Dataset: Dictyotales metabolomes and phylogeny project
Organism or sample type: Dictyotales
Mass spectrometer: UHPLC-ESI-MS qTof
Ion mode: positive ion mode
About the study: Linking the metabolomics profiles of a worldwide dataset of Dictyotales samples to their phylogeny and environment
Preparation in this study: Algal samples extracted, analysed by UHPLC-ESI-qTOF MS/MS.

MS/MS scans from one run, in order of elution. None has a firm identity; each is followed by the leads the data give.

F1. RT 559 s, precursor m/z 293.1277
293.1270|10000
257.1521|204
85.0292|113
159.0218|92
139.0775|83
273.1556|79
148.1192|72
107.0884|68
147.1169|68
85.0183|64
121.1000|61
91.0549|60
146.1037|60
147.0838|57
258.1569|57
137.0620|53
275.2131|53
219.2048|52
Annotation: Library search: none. No formula scored well. Mass differences fit HCl to 257.1521. Small ions: 147.1169 C11H15+.

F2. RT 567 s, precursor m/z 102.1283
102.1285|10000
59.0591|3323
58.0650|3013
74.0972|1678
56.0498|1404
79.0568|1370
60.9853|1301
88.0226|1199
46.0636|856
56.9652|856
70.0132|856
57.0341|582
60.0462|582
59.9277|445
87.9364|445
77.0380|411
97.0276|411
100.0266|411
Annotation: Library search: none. No formula scored well. Mass differences fit C2H4 to 74.0972. Small ions: 58.0650 C3H8N+.

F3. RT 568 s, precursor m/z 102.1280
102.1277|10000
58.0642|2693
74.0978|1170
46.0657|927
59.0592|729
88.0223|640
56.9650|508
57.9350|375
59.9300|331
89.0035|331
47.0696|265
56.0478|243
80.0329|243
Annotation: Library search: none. No formula scored well. Mass differences fit C2H4 to 74.0978, C4H8 to 46.0657.
